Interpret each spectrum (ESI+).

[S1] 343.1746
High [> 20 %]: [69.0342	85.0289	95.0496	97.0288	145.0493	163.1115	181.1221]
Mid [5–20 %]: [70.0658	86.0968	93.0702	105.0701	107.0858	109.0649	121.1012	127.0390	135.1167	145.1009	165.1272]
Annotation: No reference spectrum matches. No formula scored well. Mass differences fit C6H10O5 to 181.1221, C6H12O6 to 163.1115. Small ions: 145.1009 C11H13+, 135.1167 C10H15+, 127.0390 C6H7O3+, 121.1012 C9H13+, 109.0649 C7H9O+, 107.0858 C8H11+, 105.0701 C8H9+, 97.0288 C5H5O2+, 95.0496 C6H7O+, 93.0702 C7H9+, 86.0968 C5H12N+, 85.0289 C4H5O2+, 70.0658 C4H8N+, 69.0342 C4H5O+. Commonly read as 70.0658 (proline immonium), though other structures fit. Collision energy 27.5.

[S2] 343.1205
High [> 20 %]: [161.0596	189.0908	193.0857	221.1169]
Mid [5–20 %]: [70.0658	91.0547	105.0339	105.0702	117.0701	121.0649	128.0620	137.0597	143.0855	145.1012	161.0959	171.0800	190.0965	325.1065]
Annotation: Best ion formula, uncertain: C16H23O6S+. Estimated probability 0.81. Collision energy 27.5.
Annotated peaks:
  91.0547 C7H7+
  105.0339 C7H5O+
  105.0702 C8H9+
  117.0701 C9H9+
  121.0649 C8H9O+
  137.0597 C8H9O2+
  143.0855 C11H11+
  145.1012 C11H13+
  161.0596 C10H9O2+
  161.0959 C11H13O+
  171.0800 C12H11O+
  189.0908 C12H13O2+
  193.0857 C11H13O3+
  221.1169 C13H17O3+

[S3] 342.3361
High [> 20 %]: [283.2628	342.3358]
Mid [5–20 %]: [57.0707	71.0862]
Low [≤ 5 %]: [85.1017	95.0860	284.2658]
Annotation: [M]+ of C21H44NO2; probably hexadecanoylcholine, CCCCCCCCCCCCCCCC(=O)OCC[N+](C)(C)C or a near isomer. Class: Organonitrogen compounds. Estimated probability 0.71. Collision energy 27.5.
Structure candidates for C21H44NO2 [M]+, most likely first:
  hexadecanoylcholine, CCCCCCCCCCCCCCCC(=O)OCC[N+](C)(C)C (71%)
  none of these (29%)
Annotated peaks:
  57.0707 C4H9+
  71.0862 C5H11+
  85.1017 C6H13+
  95.0860 C7H11+
  283.2628 C18H35O2+ (loss of C3H9N)
  342.3358 precursor

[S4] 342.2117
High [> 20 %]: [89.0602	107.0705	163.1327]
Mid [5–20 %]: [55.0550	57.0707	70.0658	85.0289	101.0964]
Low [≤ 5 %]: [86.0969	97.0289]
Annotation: [M+NH4]+ of C14H28O8; probably CCCCOCCOCCOC1OC(CO)C(O)C(O)C1O or a near isomer. Estimated probability 0.72. Collision energy 27.5.
Structure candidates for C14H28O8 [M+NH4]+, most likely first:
  CCCCOCCOCCOC1OC(CO)C(O)C(O)C1O (72%)
  none of these (28%)
Annotated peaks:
  55.0550 C4H7+
  57.0707 C4H9+
  85.0289 C4H5O2+
  89.0602 C4H9O2+
  101.0964 C6H13O+
  107.0705 C4H11O3+
  163.1327 C8H19O3+

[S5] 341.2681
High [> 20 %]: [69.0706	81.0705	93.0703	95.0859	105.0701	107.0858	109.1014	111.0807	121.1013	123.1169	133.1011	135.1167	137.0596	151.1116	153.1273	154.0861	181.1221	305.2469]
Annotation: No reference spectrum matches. No formula scored well. Mass differences fit 2 H2O to 305.2469. Small ions: 153.1273 C10H17O+, 135.1167 C10H15+, 133.1011 C10H13+, 123.1169 C9H15+, 121.1013 C9H13+, 111.0807 C7H11O+, 109.1014 C8H13+, 107.0858 C8H11+, 105.0701 C8H9+, 95.0859 C7H11+, 93.0703 C7H9+, 81.0705 C6H9+, 69.0706 C5H9+. Collision energy 27.5.

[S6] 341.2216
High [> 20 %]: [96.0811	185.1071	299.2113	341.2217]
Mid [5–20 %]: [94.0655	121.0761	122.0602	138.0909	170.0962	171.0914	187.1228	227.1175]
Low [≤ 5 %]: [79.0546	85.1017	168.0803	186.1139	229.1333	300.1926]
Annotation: Best ion formula, uncertain: C21H29N2O2+. Estimated probability 0.57. Collision energy 27.5.
Annotated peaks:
  79.0546 C6H7+
  85.1017 C6H13+
  94.0655 C6H8N+
  96.0811 C6H10N+
  121.0761 C7H9N2+
  122.0602 C7H8NO+
  138.0909 C8H12NO+
  168.0803 C12H10N+
  170.0962 C12H12N+
  171.0914 C11H11N2+
  185.1071 C12H13N2+
  187.1228 C12H15N2+
  227.1175 C14H15N2O+
  229.1333 C14H17N2O+
  299.2113 C19H27N2O+ (loss of C2H2O)
  341.2217 precursor

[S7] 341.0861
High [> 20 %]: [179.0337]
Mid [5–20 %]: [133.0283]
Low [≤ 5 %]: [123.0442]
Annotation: [M+H]+ of C15H16O9; probably Esculin, O=c1ccc2cc(OC3OC(CO)C(O)C(O)C3O)c(O)cc2o1 or a near isomer. Estimated probability 0.79. Collision energy 27.5.
Structure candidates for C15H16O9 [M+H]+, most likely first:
  Esculin, O=c1ccc2cc(OC3OC(CO)C(O)C(O)C3O)c(O)cc2o1 (79%)
  Daphnin, O=c1ccc2ccc(OC3OC(CO)C(O)C(O)C3O)c(O)c2o1 (3%)
  none of these (18%)
Annotated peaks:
  133.0283 C8H5O2+
  179.0337 C9H7O4+

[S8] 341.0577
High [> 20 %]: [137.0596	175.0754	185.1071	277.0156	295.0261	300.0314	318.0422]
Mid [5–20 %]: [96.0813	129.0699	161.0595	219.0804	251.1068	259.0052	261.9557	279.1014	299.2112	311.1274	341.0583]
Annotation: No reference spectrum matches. No formula scored well. Small ions: 129.0699 C10H9+, 96.0813 C6H10N+. Collision energy 27.5.

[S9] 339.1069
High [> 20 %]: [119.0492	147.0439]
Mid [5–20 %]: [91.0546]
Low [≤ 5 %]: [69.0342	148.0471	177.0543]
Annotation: [M+H]+ of C16H18O8; a weak lead is 4-P-Coumaroylquinic acid, O=C(C=Cc1ccc(O)cc1)OC1C(O)CC(O)(C(=O)O)CC1O or something close to it. Estimated probability 0.59. Collision energy 27.5.
Structure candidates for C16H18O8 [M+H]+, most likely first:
  O=C(C=Cc1ccc(O)cc1)OC1CC(O)(C(=O)O)CC(O)C1O (22%)
  4-P-Coumaroylquinic acid, O=C(C=Cc1ccc(O)cc1)OC1C(O)CC(O)(C(=O)O)CC1O (9%)
  O=C(C=Cc1ccc(O)cc1)OC1(C(=O)O)CC(O)C(O)C(O)C1 (4%)
  O=C(C=Cc1ccc(O)cc1)OC(=O)C1(O)CC(O)C(O)C(O)C1 (4%)
  none of these (61%)
Annotated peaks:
  91.0546 C7H7+
  119.0492 C8H7O+
  147.0439 C9H7O2+

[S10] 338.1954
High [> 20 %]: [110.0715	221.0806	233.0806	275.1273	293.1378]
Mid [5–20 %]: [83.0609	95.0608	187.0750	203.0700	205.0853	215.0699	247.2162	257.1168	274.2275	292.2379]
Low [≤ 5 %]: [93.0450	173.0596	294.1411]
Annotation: Ion C18H28NO5+, likely [M+NH4]+ of C18H24O5; structure open. Estimated probability 0.82. Collision energy 27.5.
Annotated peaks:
  173.0596 C11H9O2+
  205.0853 C12H13O3+
  221.0806 C12H13O4+
  257.1168 C16H17O3+ (loss of C2H11NO2)
  275.1273 C16H19O4+ (loss of C2H9NO)
  293.1378 C16H21O5+ (loss of C2H7N)

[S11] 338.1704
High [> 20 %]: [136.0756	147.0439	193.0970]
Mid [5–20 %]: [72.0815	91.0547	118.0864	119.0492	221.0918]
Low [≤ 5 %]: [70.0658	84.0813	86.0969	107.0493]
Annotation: [M+H]+ of C16H23N3O5; a weak lead is Gly-Tyr-Val, CC(C)C(NC(=O)C(Cc1ccc(O)cc1)NC(=O)CN)C(=O)O or something close to it. Estimated probability 0.52. Collision energy 27.5.
Structure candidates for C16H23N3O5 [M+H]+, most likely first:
  Gly-Tyr-Val, CC(C)C(NC(=O)C(Cc1ccc(O)cc1)NC(=O)CN)C(=O)O (43%)
  Tyr-Gly-Val, CC(C)C(NC(=O)CNC(=O)C(N)Cc1ccc(O)cc1)C(=O)O (3%)
  none of these (54%)
Annotated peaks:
  72.0815 C4H10N+
  84.0813 C5H10N+
  91.0547 C7H7+
  107.0493 C7H7O+
  118.0864 C5H12NO2+
  119.0492 C8H7O+
  136.0756 C8H10NO+
  147.0439 C9H7O2+
  193.0970 C10H13N2O2+
  221.0918 C11H13N2O3+

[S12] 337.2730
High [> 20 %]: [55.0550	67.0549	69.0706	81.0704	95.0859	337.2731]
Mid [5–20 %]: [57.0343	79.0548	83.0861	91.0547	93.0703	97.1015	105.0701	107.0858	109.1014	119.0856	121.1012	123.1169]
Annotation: Likely the lipid MG 18:2 (C21H38O4, [M+H-H2O]+). Estimated probability 0.70. Collision energy 27.5.
Annotated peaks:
  55.0550 C4H7+
  57.0343 C3H5O+
  67.0549 C5H7+
  69.0706 C5H9+
  79.0548 C6H7+
  81.0704 C6H9+
  83.0861 C6H11+
  91.0547 C7H7+
  93.0703 C7H9+
  95.0859 C7H11+
  97.1015 C7H13+
  105.0701 C8H9+
  107.0858 C8H11+
  109.1014 C8H13+
  119.0856 C9H11+
  121.1012 C9H13+
  123.1169 C9H15+
  337.2731 precursor

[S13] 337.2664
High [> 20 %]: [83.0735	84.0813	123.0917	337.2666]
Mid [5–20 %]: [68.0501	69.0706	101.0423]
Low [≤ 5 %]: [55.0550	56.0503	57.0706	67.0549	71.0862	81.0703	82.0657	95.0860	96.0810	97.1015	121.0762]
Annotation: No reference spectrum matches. Tentative formulas, best first: C20H37N2S+ 0.08. Small ions: 123.0917 C7H11N2+, 121.0762 C7H9N2+, 96.0810 C6H10N+, 95.0860 C7H11+, 84.0813 C5H10N+, 82.0657 C5H8N+, 81.0703 C6H9+, 69.0706 C5H9+, 68.0501 C4H6N+, 67.0549 C5H7+, 57.0706 C4H9+, 55.0550 C4H7+. Commonly read as 84.0813 (lysine or pipecolate immonium), though other structures fit. Collision energy 27.5.

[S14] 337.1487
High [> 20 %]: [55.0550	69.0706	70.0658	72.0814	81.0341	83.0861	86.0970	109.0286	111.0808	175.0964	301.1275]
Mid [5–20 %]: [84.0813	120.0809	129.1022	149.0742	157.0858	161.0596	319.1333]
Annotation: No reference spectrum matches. No formula scored well. Mass differences fit 2 H2O to 301.1275, C6H10O5 to 175.0964, C6H12O6 to 157.0858. Small ions: 129.1022 C6H13N2O+, 120.0809 C8H10N+, 111.0808 C7H11O+, 109.0286 C6H5O2+, 86.0970 C5H12N+, 84.0813 C5H10N+, 83.0861 C6H11+, 81.0341 C5H5O+, 72.0814 C4H10N+, 70.0658 C4H8N+, 69.0706 C5H9+. Commonly read as 120.0809 (phenylalanine immonium), 86.0970 (leucine or isoleucine immonium), 84.0813 (lysine or pipecolate immonium), though other structures fit. Collision energy 27.5.

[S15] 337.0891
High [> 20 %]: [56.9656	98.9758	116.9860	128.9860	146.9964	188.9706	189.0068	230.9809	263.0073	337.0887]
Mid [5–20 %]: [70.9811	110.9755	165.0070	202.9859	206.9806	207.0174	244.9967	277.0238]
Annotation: Probably not a sample metabolite as such: calcium adduct ion, CaC8H22N2O8Na+. Estimated probability 0.64. Collision energy 27.5.

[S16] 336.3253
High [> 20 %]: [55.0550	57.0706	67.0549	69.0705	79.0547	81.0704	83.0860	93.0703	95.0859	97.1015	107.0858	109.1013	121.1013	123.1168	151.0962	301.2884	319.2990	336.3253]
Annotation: Tentatively the lipid FA 22:2 amide (C22H41NO, [M+H]+). Estimated probability 0.61. Collision energy 27.5.
Annotated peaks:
  55.0550 C4H7+
  57.0706 C4H9+
  67.0549 C5H7+
  69.0705 C5H9+
  79.0547 C6H7+
  81.0704 C6H9+
  83.0860 C6H11+
  93.0703 C7H9+
  95.0859 C7H11+
  97.1015 C7H13+
  107.0858 C8H11+
  109.1013 C8H13+
  121.1013 C9H13+
  123.1168 C9H15+
  301.2884 C22H37+ (loss of H2O + NH3)
  319.2990 C22H39O+ (loss of NH3)
  336.3253 precursor

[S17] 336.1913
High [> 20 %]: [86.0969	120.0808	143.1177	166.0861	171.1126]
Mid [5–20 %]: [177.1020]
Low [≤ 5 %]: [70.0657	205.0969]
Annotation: [M+H]+ of C17H25N3O4; a weak lead is Gly-Leu-Phe, CC(C)CC(NC(=O)CN)C(=O)NC(Cc1ccccc1)C(=O)O or something close to it. Estimated probability 0.52. Collision energy 27.5.
Structure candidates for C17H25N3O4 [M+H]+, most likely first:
  Gly-Leu-Phe, CC(C)CC(NC(=O)CN)C(=O)NC(Cc1ccccc1)C(=O)O (29%)
  Gly-Phe-Leu, CC(C)CC(NC(=O)C(Cc1ccccc1)NC(=O)CN)C(=O)O (5%)
  Gly-Phe-Ile, CCC(C)C(NC(=O)C(Cc1ccccc1)NC(=O)CN)C(=O)O (5%)
  Gly-Ile-Phe, CCC(C)C(NC(=O)CN)C(=O)NC(Cc1ccccc1)C(=O)O (5%)
  none of these (56%)
Annotated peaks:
  86.0969 C5H12N+
  120.0808 C8H10N+
  143.1177 C7H15N2O+
  166.0861 C9H12NO2+
  171.1126 C8H15N2O2+
  177.1020 C10H13N2O+

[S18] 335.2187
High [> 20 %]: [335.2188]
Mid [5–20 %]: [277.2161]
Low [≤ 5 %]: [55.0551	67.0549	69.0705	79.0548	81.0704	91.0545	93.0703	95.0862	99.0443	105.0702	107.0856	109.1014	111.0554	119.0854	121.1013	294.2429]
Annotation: Ion C18H32NaO4+, likely [M+Na]+ of C18H32O4; structure open. Estimated probability 0.72. Collision energy 27.5.
Annotated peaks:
  55.0551 C4H7+
  67.0549 C5H7+
  69.0705 C5H9+
  79.0548 C6H7+
  81.0704 C6H9+
  91.0545 C7H7+
  93.0703 C7H9+
  95.0862 C7H11+
  99.0443 C5H7O2+
  105.0702 C8H9+
  107.0856 C8H11+
  109.1014 C8H13+
  119.0854 C9H11+
  121.1013 C9H13+
  277.2161 C18H29O2+ (loss of H3NaO2)
  335.2188 precursor

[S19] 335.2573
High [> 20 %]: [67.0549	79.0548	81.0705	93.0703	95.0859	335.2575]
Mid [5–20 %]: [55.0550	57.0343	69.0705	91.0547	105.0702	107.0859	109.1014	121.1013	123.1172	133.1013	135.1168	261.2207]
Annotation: Tentatively the lipid MG 18:3 (C21H36O4, [M+H-H2O]+). Estimated probability 0.60. Collision energy 27.5.
Annotated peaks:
  55.0550 C4H7+
  57.0343 C3H5O+
  67.0549 C5H7+
  69.0705 C5H9+
  79.0548 C6H7+
  81.0705 C6H9+
  91.0547 C7H7+
  93.0703 C7H9+
  95.0859 C7H11+
  105.0702 C8H9+
  107.0859 C8H11+
  109.1014 C8H13+
  121.1013 C9H13+
  123.1172 C9H15+
  133.1013 C10H13+
  135.1168 C10H15+
  261.2207 C18H29O+ (loss of C3H6O2)
  335.2575 precursor

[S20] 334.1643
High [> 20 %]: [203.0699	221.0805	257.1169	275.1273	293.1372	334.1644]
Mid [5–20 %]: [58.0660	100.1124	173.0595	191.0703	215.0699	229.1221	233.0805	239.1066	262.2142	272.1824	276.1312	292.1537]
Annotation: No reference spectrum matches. Tentative formulas, best first: C18H24NO5+ 0.87. If C18H24NO5+: fragment formulas: 292.1537 C16H22NO4+, 275.1273 C16H19O4+, 257.1169 C16H17O3+, 239.1066 C16H15O2+, 233.0805 C13H13O4+, 229.1221 C15H17O2+, 221.0805 C12H13O4+, 215.0699 C13H11O3+, 203.0699 C12H11O3+, 191.0703 C11H11O3+, 173.0595 C11H9O2+. Mass differences fit C2H2O to 292.1537. Collision energy 27.5.

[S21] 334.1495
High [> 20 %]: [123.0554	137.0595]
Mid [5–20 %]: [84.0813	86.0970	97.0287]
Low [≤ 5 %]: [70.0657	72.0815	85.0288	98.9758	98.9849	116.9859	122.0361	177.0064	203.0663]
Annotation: [M+NH4]+ of C14H20O8; a weak lead is vanilloloside, COc1cc(CO)ccc1OC1OC(CO)C(O)C(O)C1O or something close to it. Estimated probability 0.58. Collision energy 27.5.
Structure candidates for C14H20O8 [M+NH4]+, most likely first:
  vanilloloside, COc1cc(CO)ccc1OC1OC(CO)C(O)C(O)C1O (20%)
  none of these (80%)
Annotated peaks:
  85.0288 C4H5O2+
  97.0287 C5H5O2+
  137.0595 C8H9O2+

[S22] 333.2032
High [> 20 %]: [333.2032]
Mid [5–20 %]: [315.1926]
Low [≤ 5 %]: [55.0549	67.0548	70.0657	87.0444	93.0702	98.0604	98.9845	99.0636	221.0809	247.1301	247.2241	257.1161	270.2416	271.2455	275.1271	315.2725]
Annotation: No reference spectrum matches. No formula scored well. Mass differences fit H2O to 315.1926. Small ions: 98.0604 C5H8NO+, 93.0702 C7H9+, 87.0444 C4H7O2+, 70.0657 C4H8N+, 67.0548 C5H7+, 55.0549 C4H7+. Commonly read as 70.0657 (proline immonium), though other structures fit. Collision energy 27.5.

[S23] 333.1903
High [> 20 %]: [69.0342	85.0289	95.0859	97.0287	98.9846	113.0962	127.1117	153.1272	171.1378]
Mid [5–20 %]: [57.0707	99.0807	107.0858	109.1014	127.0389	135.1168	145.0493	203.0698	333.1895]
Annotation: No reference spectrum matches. No formula scored well. Mass differences fit C6H10O5 to 171.1378, C6H12O6 to 153.1272. Small ions: 135.1168 C10H15+, 127.1117 C8H15O+, 127.0389 C6H7O3+, 113.0962 C7H13O+, 109.1014 C8H13+, 107.0858 C8H11+, 99.0807 C6H11O+, 97.0287 C5H5O2+, 95.0859 C7H11+, 85.0289 C4H5O2+, 69.0342 C4H5O+. Collision energy 27.5.

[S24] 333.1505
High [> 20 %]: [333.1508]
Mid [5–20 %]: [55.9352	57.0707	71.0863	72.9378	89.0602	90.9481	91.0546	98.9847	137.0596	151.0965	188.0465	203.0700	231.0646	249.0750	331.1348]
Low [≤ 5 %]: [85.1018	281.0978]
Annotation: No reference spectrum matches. No formula scored well. Small ions: 91.0546 C7H7+, 89.0602 C4H9O2+, 85.1018 C6H13+. Commonly read as 91.0546 (benzyl or tropylium), 89.0602 (polyethylene glycol unit), though other structures fit. Collision energy 27.5.

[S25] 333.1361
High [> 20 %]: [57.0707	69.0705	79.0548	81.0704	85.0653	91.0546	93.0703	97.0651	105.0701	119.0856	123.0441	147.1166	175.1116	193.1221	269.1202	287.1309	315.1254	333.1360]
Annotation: Ion C15H25O6S+, likely [M+H]+ of C15H24O6S; structure open. Estimated probability 0.85. Collision energy 27.5.
Annotated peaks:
  57.0707 C4H9+
  69.0705 C5H9+
  79.0548 C6H7+
  81.0704 C6H9+
  85.0653 C5H9O+
  91.0546 C7H7+
  93.0703 C7H9+
  97.0651 C6H9O+
  105.0701 C8H9+
  119.0856 C9H11+
  123.0441 C7H7O2+
  147.1166 C11H15+
  175.1116 C12H15O+
  193.1221 C12H17O2+
  269.1202 C14H21O3S+ (loss of CH2O2 + H2O)
  287.1309 C14H23O4S+ (loss of CH2O2)
  315.1254 C15H23O5S+ (loss of H2O)
  333.1360 precursor

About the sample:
Species named by the depositors: Coriandrum sativum
Mass spectrometer: Q Exactive
Title: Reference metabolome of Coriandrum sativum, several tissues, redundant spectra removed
